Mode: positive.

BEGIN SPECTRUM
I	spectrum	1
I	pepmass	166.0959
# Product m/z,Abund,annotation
81.043,6,
122.074,7,
124.086,62,C6H10N3+ loss of C2H2O
148.086,8,C8H10N3+ loss of H2O
151.010,6,
164.117,5,
166.097,100,C8H12N3O+ (precursor)
END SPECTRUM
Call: Likely formula C8H11N3O ([M+H]+, ion C8H12N3O+). Confidence 0.84. tR 618 s.
Possible structures for C8H11N3O [M+H]+ (probability): 0.04 CC(=O)Nc1cc(C)cc(N)n1 (in silico); 0.03 CC(=O)Nc1ccc(C)c(N)n1 (in silico); 0.03 CC(=O)Nc1nc(N)ccc1C (in silico); 0.90 none of these

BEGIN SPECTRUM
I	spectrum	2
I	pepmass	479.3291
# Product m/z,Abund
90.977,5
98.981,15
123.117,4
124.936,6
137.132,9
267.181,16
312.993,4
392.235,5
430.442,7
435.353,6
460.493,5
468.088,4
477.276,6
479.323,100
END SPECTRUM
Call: Fragments with one fitting formula: 137.132 C10H17+, 123.117 C9H15+. tR 602 s.

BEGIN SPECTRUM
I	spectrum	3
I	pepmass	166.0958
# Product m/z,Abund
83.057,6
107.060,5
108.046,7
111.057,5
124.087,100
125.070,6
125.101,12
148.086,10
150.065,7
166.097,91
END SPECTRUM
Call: Likely formula C8H11N3O ([M+H]+, ion C8H12N3O+). tR 598 s.

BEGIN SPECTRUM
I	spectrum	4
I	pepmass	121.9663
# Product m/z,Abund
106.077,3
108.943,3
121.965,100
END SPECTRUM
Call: Likely inorganic or metal-containing ion. A better scan would help confirm this. Confidence 0.77. tR 605 s.

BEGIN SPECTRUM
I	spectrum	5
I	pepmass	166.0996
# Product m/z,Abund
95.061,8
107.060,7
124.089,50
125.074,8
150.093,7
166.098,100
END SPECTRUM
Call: Neutral losses: C2H2O to 124.089. tR 627 s.

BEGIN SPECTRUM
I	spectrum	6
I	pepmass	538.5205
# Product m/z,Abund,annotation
236.242,5,
252.270,7,
264.269,100,C18H34N+
265.272,18,
282.280,11,
502.498,9,C34H64NO+ loss of 2 H2O
503.495,4,
520.510,88,
521.513,42,
END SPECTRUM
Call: Likely formula C34H67NO3 ([M+H]+, ion C34H68NO3+). A better scan would help confirm this. Confidence 0.85. tR 594 s.

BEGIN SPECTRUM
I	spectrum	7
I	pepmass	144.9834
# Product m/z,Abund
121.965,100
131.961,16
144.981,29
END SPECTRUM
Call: Likely inorganic or metal-containing ion. Confidence 0.80. tR 616 s.

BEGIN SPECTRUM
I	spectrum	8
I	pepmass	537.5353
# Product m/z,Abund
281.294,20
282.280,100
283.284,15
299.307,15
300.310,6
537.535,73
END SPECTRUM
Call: The ion is C34H69N2O2+. A better scan would help confirm this. tR 628 s.

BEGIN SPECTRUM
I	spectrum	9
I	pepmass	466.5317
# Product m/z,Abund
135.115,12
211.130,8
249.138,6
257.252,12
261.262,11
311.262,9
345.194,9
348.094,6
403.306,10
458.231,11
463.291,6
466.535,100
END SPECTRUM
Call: Tentative composition C32H68N+. A better scan would help confirm this. tR 589 s.

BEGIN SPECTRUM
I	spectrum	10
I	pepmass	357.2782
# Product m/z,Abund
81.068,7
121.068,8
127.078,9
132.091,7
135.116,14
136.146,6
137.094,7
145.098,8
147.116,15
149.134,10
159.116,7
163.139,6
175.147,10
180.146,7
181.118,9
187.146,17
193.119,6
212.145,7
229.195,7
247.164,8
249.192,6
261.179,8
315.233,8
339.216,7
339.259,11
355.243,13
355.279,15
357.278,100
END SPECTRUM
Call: Tentative composition C24H37O2+. tR 615 s.

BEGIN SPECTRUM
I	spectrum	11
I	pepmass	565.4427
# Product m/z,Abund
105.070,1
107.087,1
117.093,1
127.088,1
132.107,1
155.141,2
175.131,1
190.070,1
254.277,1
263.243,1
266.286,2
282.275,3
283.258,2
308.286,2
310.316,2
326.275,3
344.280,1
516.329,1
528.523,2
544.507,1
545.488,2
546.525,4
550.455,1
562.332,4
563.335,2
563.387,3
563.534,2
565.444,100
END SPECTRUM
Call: Tentative composition C32H62NaO6+. This ion alone may not settle the call. tR 584 s.

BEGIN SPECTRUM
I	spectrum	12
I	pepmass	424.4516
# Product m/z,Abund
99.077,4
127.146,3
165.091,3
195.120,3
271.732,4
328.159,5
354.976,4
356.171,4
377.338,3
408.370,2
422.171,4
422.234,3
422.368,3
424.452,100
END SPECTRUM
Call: Tentative composition C28H58NO+. A better scan would help confirm this. tR 598 s.

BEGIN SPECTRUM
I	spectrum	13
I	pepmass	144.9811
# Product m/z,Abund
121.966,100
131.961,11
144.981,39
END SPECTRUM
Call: Likely inorganic or metal-containing ion. Confidence 0.80. tR 617 s.

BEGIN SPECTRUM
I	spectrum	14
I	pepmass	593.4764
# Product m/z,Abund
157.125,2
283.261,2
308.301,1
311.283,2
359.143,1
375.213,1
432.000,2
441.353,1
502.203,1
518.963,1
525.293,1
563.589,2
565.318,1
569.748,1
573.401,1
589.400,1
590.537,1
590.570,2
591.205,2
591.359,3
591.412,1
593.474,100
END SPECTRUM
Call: Tentative composition C36H65O6+. A better scan would help confirm this. tR 616 s.

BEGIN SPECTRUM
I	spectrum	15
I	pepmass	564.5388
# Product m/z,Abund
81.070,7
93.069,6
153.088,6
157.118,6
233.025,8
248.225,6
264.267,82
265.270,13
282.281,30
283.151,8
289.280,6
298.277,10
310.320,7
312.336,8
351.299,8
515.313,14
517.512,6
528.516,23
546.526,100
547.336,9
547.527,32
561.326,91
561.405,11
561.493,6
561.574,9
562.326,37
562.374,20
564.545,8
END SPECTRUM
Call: Neutral losses: H2O to 546.526, 2 H2O to 528.516. Fragments with one fitting formula: 93.069 C7H9+, 81.070 C6H9+. tR 601 s.

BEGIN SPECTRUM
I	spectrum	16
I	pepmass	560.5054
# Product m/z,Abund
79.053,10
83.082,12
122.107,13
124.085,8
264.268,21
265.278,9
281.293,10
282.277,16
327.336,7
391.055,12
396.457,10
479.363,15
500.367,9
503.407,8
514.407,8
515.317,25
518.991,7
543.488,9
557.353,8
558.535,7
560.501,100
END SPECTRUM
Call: The ion is C36H66NO3+. A better scan would help confirm this. tR 595 s.

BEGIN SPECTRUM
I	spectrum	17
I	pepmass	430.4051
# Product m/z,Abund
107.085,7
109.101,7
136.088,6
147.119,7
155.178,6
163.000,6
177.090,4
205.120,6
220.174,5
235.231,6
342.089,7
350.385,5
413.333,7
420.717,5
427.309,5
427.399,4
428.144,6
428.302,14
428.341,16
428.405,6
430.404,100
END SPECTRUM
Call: Tentative composition C29H52NO+. A better scan would help confirm this. tR 597 s.

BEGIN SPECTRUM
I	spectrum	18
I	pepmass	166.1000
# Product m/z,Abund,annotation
83.061,6,C4H7N2+ loss of C4H5NO
84.042,6,
96.044,7,C5H6NO+ loss of C3H6N2
122.074,5,
123.090,5,
124.087,100,C6H10N3+ loss of C2H2O
148.086,5,C8H10N3+ loss of H2O
149.082,7,
166.096,79,C8H12N3O+ (precursor)
END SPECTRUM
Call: Likely formula C8H11N3O ([M+H]+, ion C8H12N3O+). Confidence 0.81. tR 600 s.
Possible structures for C8H11N3O [M+H]+ (probability): 0.08 CC(=O)Nc1ccc(C)c(N)n1 (in silico); 0.08 N-(2,4-diaminophenyl)acetamide, CC(=O)Nc1ccc(N)cc1N; 0.04 CC(=O)Nc1nc(N)ccc1C (in silico); 0.04 CC(=O)Nc1cc(C)cc(N)n1 (in silico); 0.76 none of these

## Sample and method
Organism or sample type: Homo sapiens
Acquired on: maXis impact HD
Preparation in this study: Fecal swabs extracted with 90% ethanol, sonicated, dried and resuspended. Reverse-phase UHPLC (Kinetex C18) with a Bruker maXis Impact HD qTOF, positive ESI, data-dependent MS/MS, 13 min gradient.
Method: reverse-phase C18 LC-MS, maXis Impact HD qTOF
Material: stool (fecal swab)
Extract: 90% ethanol-water
Study: American Gut Phase 1 - Metabolomics
